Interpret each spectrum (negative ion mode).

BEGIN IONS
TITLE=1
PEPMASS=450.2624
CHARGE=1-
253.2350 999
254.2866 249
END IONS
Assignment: Best ion formula, uncertain: C21H41NO7P-. This scan alone may not settle the call. RT = 77.3 min Collision energy 35.

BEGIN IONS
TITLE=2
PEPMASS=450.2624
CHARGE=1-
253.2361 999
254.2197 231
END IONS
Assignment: Best ion formula, uncertain: C21H41NO7P-. This scan alone may not settle the call. RT = 77.4 min Collision energy 35.

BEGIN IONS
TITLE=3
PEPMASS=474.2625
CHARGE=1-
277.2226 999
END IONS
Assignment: Best ion formula, uncertain: C23H41NO7P-. RT = 75.4 min Collision energy 35.

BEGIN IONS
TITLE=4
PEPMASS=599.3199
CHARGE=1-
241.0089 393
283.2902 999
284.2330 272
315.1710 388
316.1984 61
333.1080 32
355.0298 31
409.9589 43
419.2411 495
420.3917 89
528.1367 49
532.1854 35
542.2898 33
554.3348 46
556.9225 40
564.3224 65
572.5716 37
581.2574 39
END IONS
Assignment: Best ion formula, uncertain: C27H52O12P-. Some main peaks are unassigned, so the spectrum may be mixed. RT = 72.1 min Collision energy 35.

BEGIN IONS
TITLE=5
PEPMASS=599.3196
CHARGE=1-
241.1283 257 C9H21O7-
283.3376 999 C20H43-
315.1812 294 C16H27O6-
419.2651 381 C21H39O8-
437.2703 58 C21H42O7P-
511.2463 34
538.7324 33
553.0165 43
563.3864 59
581.3682 92
END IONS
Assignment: A weak lead: LPI 18:0, C27H53O12P, [M-H]-. This scan alone may not settle the call. RT = 72.1 min Collision energy 35.

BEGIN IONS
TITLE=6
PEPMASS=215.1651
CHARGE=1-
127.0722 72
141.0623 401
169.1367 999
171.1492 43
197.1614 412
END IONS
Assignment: Best ion formula, uncertain: C12H23O3-. Some main peaks are unassigned, so the spectrum may be mixed. RT = 72.2 min Collision energy 35.

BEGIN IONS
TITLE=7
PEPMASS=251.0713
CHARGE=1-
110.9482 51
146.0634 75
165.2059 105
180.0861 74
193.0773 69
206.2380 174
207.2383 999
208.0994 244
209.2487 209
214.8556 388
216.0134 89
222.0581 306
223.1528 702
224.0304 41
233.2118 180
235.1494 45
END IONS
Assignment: Best ion formula, uncertain: C16H11O3-. This scan alone may not settle the call. RT = 74.5 min Collision energy 35.

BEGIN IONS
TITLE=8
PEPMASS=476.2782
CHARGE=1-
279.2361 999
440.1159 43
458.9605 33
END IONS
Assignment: Best ion formula, uncertain: C23H43NO7P-. RT = 75.2 min Collision energy 35.

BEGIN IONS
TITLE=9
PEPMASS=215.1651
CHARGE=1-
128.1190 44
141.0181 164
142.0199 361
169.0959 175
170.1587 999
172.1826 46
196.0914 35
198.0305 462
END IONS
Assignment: Best ion formula, uncertain: C12H23O3-. Some main peaks are unassigned, so the spectrum may be mixed. RT = 71.9 min Collision energy 35.

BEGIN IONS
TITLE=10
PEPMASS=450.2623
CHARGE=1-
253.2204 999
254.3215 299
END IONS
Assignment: Best ion formula, uncertain: C21H41NO7P-. Some main peaks are unassigned, so the spectrum may be mixed. RT = 76.0 min Collision energy 35.

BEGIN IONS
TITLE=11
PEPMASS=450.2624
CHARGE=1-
253.2172 999 C16H29O2-
END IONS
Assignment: Likely the lipid LPE 16:1 (C21H42NO7P, [M-H]-). RT = 77.2 min Collision energy 35.

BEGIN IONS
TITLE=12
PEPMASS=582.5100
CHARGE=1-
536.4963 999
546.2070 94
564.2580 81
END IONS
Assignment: Best ion formula, uncertain: C35H68NO5-. RT = 77.4 min Collision energy 35.

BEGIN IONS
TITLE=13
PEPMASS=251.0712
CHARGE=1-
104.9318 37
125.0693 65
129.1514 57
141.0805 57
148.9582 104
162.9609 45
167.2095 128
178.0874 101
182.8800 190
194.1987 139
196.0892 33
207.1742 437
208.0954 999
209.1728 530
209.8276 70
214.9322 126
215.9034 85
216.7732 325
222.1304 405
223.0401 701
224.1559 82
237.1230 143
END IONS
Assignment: Best ion formula, uncertain: C16H11O3-. This scan alone may not settle the call. RT = 74.6 min Collision energy 35.

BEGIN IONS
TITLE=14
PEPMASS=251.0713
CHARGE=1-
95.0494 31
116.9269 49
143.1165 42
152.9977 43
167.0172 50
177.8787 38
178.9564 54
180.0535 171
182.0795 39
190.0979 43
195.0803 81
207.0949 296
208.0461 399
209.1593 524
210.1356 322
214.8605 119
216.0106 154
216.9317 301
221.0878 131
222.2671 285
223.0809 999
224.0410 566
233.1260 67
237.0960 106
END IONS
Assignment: Best ion formula, uncertain: C16H11O3-. Some main peaks are unassigned, so the spectrum may be mixed. RT = 74.6 min Collision energy 35.

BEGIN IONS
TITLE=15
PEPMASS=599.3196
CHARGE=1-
223.0301 50
241.0067 320
283.2576 999
315.1769 311 C23H23O-
419.4014 345
553.3879 66
563.2017 49
581.0643 71
END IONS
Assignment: Likely the lipid LPI 18:0 (C27H53O12P, [M-H]-). RT = 72.2 min Collision energy 35.

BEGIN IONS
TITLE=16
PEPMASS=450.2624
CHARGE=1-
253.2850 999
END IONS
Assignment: Best ion formula, uncertain: C21H41NO7P-. This scan alone may not settle the call. RT = 77.2 min Collision energy 35.

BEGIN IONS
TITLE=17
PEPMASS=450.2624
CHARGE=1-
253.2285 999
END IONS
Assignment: Best ion formula, uncertain: C21H41NO7P-. This scan alone may not settle the call. RT = 77.3 min Collision energy 35.

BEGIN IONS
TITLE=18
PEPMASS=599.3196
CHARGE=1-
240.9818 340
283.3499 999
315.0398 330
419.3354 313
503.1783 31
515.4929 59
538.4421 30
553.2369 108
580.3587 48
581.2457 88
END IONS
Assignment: Best ion formula, uncertain: C27H52O12P-. This scan alone may not settle the call. Some main peaks are unassigned, so the spectrum may be mixed. RT = 72.1 min Collision energy 35.

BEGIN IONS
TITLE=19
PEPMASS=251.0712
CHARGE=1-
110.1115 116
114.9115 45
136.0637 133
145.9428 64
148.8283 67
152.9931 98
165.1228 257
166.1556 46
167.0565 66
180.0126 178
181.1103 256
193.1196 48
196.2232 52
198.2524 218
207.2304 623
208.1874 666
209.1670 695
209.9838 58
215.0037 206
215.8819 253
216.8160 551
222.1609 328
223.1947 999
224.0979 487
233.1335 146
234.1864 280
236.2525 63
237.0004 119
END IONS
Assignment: Best ion formula, uncertain: C16H11O3-. This scan alone may not settle the call. Some main peaks are unassigned, so the spectrum may be mixed. RT = 74.5 min Collision energy 35.

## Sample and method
Listed for the study as a whole: food metagenome, blank sample
Instrument: LTQ-FT (Thermo Fisher Scientific)
Run details: organism: food metagenome; food: Cheese (Parmesan)
Data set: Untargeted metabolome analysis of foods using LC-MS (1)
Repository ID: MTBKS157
